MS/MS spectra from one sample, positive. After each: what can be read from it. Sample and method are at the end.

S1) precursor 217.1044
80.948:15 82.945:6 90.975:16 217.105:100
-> Reads as inorganic or metal-containing ion. (p = 0.80). tR 11.0 min.

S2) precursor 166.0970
83.060:4[C4H7N2+ (C4H5NO lost)] 106.885:2 108.061:2 124.045:2 124.086:96[C6H10N3+ (C2H2O lost)] 125.073:10 126.109:2 132.068:2 148.088:6 166.097:100[C8H12N3O+ precursor]
-> C8H12N3O+; most likely C8H11N3O as [M+H]+. No structure assigned. This scan alone may not settle the call. (p = 0.83). tR 11.0 min.
Structure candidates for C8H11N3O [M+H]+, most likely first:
  CC(=O)Nc1ccc(C)c(N)n1 (in silico): 0.08
  CC(=O)Nc1nc(N)ccc1C (in silico): 0.03
  CC(=O)Nc1cc(C)cc(N)n1 (in silico): 0.03
  other: 0.86

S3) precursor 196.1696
81.066:5 85.066:6 86.069:3 99.082:9 113.090:3 137.134:2 154.096:3 154.158:22[C10H20N+ (C2H2O lost)] 155.143:30[C10H19O+ (C2H3N lost)] 196.170:100[C12H22NO+ precursor]
-> Ion formula C12H22NO+; adduct and structure open. This scan alone may not settle the call. (p = 0.96). tR 11.0 min.

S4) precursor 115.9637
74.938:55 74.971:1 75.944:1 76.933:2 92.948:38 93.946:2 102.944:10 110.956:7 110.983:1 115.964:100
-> Reads as inorganic or metal-containing ion. (p = 0.80). tR 11.1 min.

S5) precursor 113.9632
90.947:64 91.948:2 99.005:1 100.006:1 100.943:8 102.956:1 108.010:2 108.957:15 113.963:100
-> Reads as inorganic or metal-containing ion. (p = 0.80). tR 11.1 min.

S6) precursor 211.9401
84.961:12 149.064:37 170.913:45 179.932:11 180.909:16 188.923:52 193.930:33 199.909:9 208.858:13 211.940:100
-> Reads as inorganic or metal-containing ion. (p = 0.65). tR 11.2 min.

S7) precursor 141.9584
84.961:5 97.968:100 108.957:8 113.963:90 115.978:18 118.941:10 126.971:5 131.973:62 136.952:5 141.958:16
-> Reads as inorganic or metal-containing ion. (p = 0.80). tR 11.2 min.

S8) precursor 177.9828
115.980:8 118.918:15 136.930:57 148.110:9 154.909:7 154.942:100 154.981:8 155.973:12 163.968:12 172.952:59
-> Reads as inorganic or metal-containing ion. (p = 0.80). tR 11.2 min.

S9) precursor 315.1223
105.034:14[C7H5O+ benzoyl] 149.059:100[C9H9O2+ (*CCOC(=O)c1ccccc1)] 150.062:11 154.940:2 254.891:2 262.900:2 266.910:2 291.921:1 306.859:2 310.861:2
-> [M+H]+ of C18H18O5, probably Diethylene glycol dibenzoate, O=C(OCCOCCOC(=O)c1ccccc1)c1ccccc1. This scan alone may not settle the call. (p = 0.83). tR 11.3 min.
Structure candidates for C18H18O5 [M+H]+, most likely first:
  Diethylene glycol dibenzoate, O=C(OCCOCCOC(=O)c1ccccc1)c1ccccc1: 0.83
  other: 0.17

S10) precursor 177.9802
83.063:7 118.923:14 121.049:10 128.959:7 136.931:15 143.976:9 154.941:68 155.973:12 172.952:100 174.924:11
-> Reads as inorganic or metal-containing ion. (p = 0.80). tR 11.3 min.

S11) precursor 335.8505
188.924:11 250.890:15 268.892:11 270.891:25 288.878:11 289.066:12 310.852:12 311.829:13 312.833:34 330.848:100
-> Reads as inorganic or metal-containing ion. (p = 0.65). tR 11.3 min.

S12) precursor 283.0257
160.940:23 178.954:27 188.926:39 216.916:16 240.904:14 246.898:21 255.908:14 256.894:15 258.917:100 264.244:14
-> Reads as inorganic or metal-containing ion. (p = 0.65). tR 11.3 min.

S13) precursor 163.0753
105.032:76[C7H5O+ (C3H6O lost)] 113.964:5 117.981:15 120.943:5 121.014:6 131.979:6 139.981:17 149.981:6 153.953:4 163.075:100[C10H11O2+ precursor]
-> C10H11O2+; most likely C10H10O2 as [M+H]+. No structure assigned. (p = 0.75). tR 11.3 min.
Structure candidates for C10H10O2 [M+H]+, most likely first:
  3-methyl-2,4-benzodioxepine, CC1OC=c2ccccc2=CO1: 0.12
  Benzoylacetone, CC(=O)CC(=O)c1ccccc1: 0.11
  Allyl benzoate, C=CCOC(=O)c1ccccc1: 0.10
  other: 0.67

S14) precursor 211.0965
105.034:49[C7H5O+ benzoyl] 123.044:7[C7H7O2+ (*OC(=O)c1ccccc1)] 149.060:100[C9H9O2+ (*CCOC(=O)c1ccccc1)] 170.883:8 170.917:23 170.958:8 179.008:8 188.087:9 188.926:15 193.927:27
-> [M+H]+ of C11H14O4, probably 2-(2-Hydroxyethoxy)ethyl benzoate, O=C(OCCOCCO)c1ccccc1. Likely class: Benzene and substituted derivatives. (p = 0.73). tR 11.3 min.
Structure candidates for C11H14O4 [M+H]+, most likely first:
  2-(2-Hydroxyethoxy)ethyl benzoate, O=C(OCCOCCO)c1ccccc1: 0.73
  other: 0.27

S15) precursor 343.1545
105.033:15[C7H5O+] 149.063:3 157.067:3 163.075:100[C10H11O2+] 164.076:21 244.838:3 294.349:5 295.861:4 321.005:3 328.893:4
-> Tentatively Di(propylene glycol) dibenzoate, CC(COCC(C)OC(=O)c1ccccc1)OC(=O)c1ccccc1 or a related isomer (C20H22O5, [M+H]+). This scan alone may not settle the call. (p = 0.69). tR 11.3 min.
Structure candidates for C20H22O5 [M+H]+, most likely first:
  Di(propylene glycol) dibenzoate, CC(COCC(C)OC(=O)c1ccccc1)OC(=O)c1ccccc1: 0.46
  2-(2-benzoyloxypropoxy)propyl benzoate, CC(COC(=O)c1ccccc1)OCC(C)OC(=O)c1ccccc1: 0.06
  3-(3-benzoyloxypropoxy)propyl benzoate, O=C(OCCCOCCCOC(=O)c1ccccc1)c1ccccc1: 0.05
  other: 0.43

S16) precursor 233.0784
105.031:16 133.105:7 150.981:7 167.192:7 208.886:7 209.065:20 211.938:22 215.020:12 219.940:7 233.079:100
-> Ion formula C11H14NaO4+; adduct and structure open. Another ion of the same compound would help confirm this. tR 11.4 min.

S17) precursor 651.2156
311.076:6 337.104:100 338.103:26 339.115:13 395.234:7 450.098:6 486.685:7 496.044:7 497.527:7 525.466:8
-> Formula candidates: C31H36N2NaO12+ (score 0.18, explains 55%). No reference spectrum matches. tR 11.4 min.

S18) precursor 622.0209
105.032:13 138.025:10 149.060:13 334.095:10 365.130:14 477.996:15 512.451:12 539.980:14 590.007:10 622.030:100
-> Reads as inorganic or metal-containing ion. (p = 0.65). tR 11.5 min.

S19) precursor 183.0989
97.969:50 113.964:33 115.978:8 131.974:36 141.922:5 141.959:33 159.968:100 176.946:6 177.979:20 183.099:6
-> Reads as inorganic or metal-containing ion. (p = 0.80). tR 11.5 min.

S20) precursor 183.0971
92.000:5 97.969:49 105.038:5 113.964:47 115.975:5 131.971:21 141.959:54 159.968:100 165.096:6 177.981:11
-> Reads as inorganic or metal-containing ion. (p = 0.80). tR 11.5 min.

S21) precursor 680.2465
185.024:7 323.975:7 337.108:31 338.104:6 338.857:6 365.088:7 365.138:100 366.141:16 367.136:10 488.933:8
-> Best ion formula, uncertain: C35H35N8O5S+. The selected precursor is its M+1 isotope peak. (p = 0.64). tR 11.8 min.

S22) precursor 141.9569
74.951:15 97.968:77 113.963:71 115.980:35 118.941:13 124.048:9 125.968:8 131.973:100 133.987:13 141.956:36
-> Reads as inorganic or metal-containing ion. (p = 0.80). tR 12.0 min.

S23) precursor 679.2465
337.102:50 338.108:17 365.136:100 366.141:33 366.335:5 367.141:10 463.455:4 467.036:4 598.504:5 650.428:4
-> Best ion formula, uncertain: C35H35N8O5S+. This scan alone may not settle the call. (p = 0.65). tR 12.0 min.
Structure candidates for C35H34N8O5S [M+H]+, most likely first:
  [C-]#[N+]C(=Cc1cc2c(s1)-c1ccc(N(C)CCOC(=O)NCc3ccc(COc4nc(N)nc5nc[nH]c45)cc3)cc1C2(C)C)C(=O)OC: 0.11
  COC(=O)C(C#N)=Cc1cc2c(s1)-c1ccc(N(C)CCOC(=O)NCc3ccc(COc4nc(N)nc5nc[nH]c45)cc3)cc1C2(C)C: 0.05
  other: 0.84

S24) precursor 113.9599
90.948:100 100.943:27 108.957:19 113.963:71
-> Reads as inorganic or metal-containing ion. This scan alone may not settle the call. (p = 0.78). tR 12.1 min.

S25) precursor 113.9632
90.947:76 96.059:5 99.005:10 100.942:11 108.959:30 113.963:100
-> Reads as iron adduct ion (FeC2H4NO+). This scan alone may not settle the call. (p = 0.94). tR 12.1 min.

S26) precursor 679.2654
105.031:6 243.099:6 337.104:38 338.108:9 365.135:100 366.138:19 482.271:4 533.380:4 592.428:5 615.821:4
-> No confident formula. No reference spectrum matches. tR 12.2 min.

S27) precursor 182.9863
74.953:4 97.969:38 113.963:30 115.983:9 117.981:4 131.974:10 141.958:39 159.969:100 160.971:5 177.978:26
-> Reads as inorganic or metal-containing ion. (p = 0.80). tR 12.2 min.

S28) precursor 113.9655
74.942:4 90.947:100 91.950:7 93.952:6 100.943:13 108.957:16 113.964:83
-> Reads as iron adduct ion (FeC2H4NO+). (p = 0.96). tR 12.4 min.

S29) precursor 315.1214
105.034:11[C7H5O+] 149.060:100[C9H9O2+] 150.064:14
-> [M+H]+ of C18H18O5; probably Diethylene glycol dibenzoate, O=C(OCCOCCOC(=O)c1ccccc1)c1ccccc1 or a near isomer. (p = 0.89). tR 12.7 min.
Structure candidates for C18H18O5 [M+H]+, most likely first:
  Diethylene glycol dibenzoate, O=C(OCCOCCOC(=O)c1ccccc1)c1ccccc1: 0.42
  other: 0.58

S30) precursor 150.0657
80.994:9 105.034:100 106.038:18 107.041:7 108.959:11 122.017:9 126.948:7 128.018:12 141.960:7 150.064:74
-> Ion formula C7H8N3O+; adduct and structure open. This scan alone may not settle the call. tR 12.7 min.

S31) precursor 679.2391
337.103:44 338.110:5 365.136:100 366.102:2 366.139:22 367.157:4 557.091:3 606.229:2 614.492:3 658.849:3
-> Formula candidates: C37H35N4O9+ (score 0.09, explains 69%). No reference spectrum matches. tR 12.9 min.

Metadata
Sample origin: Homo sapiens
Instrument: maXis
Sample metadata: material: feces
Dataset: Danone fermentation study
